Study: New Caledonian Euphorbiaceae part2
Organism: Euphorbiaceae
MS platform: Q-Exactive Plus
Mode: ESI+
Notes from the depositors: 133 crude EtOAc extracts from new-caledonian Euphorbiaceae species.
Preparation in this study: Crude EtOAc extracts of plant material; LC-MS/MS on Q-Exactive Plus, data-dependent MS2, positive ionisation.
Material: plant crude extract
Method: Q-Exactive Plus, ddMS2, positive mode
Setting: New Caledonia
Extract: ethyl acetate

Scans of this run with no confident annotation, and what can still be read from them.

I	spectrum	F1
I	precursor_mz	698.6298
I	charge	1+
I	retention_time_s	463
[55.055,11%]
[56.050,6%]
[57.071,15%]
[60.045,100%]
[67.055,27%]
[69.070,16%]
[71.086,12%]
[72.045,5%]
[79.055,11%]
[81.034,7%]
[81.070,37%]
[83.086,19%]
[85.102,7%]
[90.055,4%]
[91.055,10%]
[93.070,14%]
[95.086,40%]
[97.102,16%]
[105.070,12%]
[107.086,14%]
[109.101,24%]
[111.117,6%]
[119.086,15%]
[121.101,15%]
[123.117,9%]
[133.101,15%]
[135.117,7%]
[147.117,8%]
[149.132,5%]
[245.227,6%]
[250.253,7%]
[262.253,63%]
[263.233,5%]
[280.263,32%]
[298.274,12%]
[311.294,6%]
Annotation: Small ions: 147.117 C11H15+, 135.117 C10H15+, 133.101 C10H13+, 123.117 C9H15+, 119.086 C9H11+, 111.117 C8H15+, 109.101 C8H13+, 107.086 C8H11+, 105.070 C8H9+, 97.102 C7H13+, 95.086 C7H11+, 93.070 C7H9+, 91.055 C7H7+, 85.102 C6H13+, 83.086 C6H11+, 81.070 C6H9+, 81.034 C5H5O+, 79.055 C6H7+, 72.045 C3H6NO+, 71.086 C5H11+, 69.070 C5H9+, 67.055 C5H7+, 56.050 C3H6N+, 55.055 C4H7+. Formula: undetermined. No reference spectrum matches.

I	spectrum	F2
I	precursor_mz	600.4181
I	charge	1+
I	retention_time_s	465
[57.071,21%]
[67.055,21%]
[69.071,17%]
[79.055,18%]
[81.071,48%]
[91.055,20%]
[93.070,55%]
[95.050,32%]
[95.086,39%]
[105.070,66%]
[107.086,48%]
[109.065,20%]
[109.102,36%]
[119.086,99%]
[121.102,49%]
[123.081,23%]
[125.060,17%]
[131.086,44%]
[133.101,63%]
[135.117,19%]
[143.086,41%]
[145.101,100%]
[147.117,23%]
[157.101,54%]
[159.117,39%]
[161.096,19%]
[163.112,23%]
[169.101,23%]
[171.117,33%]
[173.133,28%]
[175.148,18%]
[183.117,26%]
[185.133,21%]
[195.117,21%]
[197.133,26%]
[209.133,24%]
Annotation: Small ions: 173.133 C13H17+, 171.117 C13H15+, 169.101 C13H13+, 163.112 C11H15O+, 159.117 C12H15+, 157.101 C12H13+, 147.117 C11H15+, 145.101 C11H13+, 143.086 C11H11+, 135.117 C10H15+, 133.101 C10H13+, 131.086 C10H11+, 125.060 C7H9O2+, 123.081 C8H11O+, 119.086 C9H11+, 109.102 C8H13+, 109.065 C7H9O+, 107.086 C8H11+, 105.070 C8H9+, 95.086 C7H11+, 95.050 C6H7O+, 93.070 C7H9+, 91.055 C7H7+, 81.071 C6H9+, 79.055 C6H7+. Formula: undetermined. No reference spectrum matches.

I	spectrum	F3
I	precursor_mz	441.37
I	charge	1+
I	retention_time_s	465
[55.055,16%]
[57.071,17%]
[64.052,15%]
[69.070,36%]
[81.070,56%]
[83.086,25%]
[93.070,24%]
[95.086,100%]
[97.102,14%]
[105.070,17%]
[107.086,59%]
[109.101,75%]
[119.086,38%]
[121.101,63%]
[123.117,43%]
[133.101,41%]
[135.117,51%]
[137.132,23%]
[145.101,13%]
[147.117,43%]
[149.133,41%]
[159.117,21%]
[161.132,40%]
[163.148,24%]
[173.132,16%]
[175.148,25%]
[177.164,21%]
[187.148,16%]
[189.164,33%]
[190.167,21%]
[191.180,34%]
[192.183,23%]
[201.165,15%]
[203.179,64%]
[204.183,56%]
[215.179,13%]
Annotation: Small ions: 173.132 C13H17+, 163.148 C12H19+, 161.132 C12H17+, 159.117 C12H15+, 149.133 C11H17+, 147.117 C11H15+, 145.101 C11H13+, 137.132 C10H17+, 135.117 C10H15+, 133.101 C10H13+, 123.117 C9H15+, 119.086 C9H11+, 109.101 C8H13+, 107.086 C8H11+, 105.070 C8H9+, 97.102 C7H13+, 95.086 C7H11+, 93.070 C7H9+, 83.086 C6H11+, 81.070 C6H9+, 69.070 C5H9+. Formula: undetermined. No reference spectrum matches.

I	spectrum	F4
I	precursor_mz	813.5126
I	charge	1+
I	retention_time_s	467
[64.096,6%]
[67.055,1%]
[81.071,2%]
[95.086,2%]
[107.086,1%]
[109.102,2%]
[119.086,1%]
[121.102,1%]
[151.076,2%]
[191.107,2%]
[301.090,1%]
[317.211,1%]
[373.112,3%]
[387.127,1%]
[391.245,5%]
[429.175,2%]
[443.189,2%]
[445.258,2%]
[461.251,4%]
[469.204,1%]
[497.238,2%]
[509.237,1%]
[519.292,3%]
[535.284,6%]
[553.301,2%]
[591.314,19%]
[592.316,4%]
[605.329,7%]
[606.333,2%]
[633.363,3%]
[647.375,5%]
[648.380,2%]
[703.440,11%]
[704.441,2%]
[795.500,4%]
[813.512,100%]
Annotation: Small ions: 151.076 C9H11O2+, 109.102 C8H13+, 95.086 C7H11+, 81.071 C6H9+, 67.055 C5H7+. Formula: undetermined. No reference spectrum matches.

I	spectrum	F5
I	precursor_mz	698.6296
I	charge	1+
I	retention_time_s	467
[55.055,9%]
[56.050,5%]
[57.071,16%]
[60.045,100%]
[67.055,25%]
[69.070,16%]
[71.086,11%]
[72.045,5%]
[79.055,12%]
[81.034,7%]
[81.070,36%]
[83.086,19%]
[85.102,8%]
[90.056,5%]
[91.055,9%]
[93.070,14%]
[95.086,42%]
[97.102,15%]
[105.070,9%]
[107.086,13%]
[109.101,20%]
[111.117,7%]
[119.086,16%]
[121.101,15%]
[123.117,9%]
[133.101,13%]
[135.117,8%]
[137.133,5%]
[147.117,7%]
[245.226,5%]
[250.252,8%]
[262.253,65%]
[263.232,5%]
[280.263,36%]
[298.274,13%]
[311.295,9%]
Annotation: Small ions: 147.117 C11H15+, 135.117 C10H15+, 133.101 C10H13+, 123.117 C9H15+, 119.086 C9H11+, 111.117 C8H15+, 109.101 C8H13+, 107.086 C8H11+, 105.070 C8H9+, 97.102 C7H13+, 95.086 C7H11+, 93.070 C7H9+, 91.055 C7H7+, 85.102 C6H13+, 83.086 C6H11+, 81.070 C6H9+, 81.034 C5H5O+, 79.055 C6H7+, 71.086 C5H11+, 69.070 C5H9+, 67.055 C5H7+, 56.050 C3H6N+. Formula: undetermined. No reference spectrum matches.

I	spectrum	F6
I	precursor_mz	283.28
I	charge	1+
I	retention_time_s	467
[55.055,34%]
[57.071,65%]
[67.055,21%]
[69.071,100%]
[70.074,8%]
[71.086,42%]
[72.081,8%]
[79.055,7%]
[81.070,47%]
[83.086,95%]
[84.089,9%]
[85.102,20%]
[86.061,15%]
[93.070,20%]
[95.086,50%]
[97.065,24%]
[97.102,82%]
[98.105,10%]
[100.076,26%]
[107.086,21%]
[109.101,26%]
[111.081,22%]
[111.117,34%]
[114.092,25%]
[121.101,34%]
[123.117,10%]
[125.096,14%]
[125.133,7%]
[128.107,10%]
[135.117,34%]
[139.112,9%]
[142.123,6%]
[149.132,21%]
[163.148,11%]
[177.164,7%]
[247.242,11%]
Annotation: Small ions: 83.086 C6H11+, 81.070 C6H9+, 79.055 C6H7+, 72.081 C4H10N+, 71.086 C5H11+, 69.071 C5H9+, 67.055 C5H7+. Formula: undetermined. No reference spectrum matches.

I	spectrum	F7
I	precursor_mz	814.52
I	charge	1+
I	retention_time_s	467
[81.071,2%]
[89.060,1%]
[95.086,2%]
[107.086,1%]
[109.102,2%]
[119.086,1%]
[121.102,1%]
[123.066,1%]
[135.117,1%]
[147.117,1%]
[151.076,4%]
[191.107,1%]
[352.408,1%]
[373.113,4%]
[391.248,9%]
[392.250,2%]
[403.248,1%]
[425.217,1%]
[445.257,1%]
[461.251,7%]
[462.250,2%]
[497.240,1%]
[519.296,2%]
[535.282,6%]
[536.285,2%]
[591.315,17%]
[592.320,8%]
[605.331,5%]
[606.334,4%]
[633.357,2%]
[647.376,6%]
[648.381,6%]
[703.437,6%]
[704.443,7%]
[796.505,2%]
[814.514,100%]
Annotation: Small ions: 151.076 C9H11O2+, 147.117 C11H15+, 135.117 C10H15+, 123.066 C5H7N4+, 119.086 C9H11+, 109.102 C8H13+, 107.086 C8H11+, 95.086 C7H11+, 89.060 C4H9O2+, 81.071 C6H9+. Formula: undetermined. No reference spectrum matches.

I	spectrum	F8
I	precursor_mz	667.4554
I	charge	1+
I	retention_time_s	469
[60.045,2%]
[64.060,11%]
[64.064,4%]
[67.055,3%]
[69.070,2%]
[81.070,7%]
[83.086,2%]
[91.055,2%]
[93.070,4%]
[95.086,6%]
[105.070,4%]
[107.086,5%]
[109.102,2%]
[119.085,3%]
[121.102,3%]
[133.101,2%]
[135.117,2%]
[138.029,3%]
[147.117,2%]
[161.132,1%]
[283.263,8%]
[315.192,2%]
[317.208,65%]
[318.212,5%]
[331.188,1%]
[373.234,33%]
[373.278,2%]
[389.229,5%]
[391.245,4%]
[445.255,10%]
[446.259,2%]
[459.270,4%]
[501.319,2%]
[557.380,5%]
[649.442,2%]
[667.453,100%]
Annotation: Small ions: 119.085 C9H11+, 107.086 C8H11+, 105.070 C8H9+, 95.086 C7H11+, 93.070 C7H9+, 81.070 C6H9+. Formula: undetermined. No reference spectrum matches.
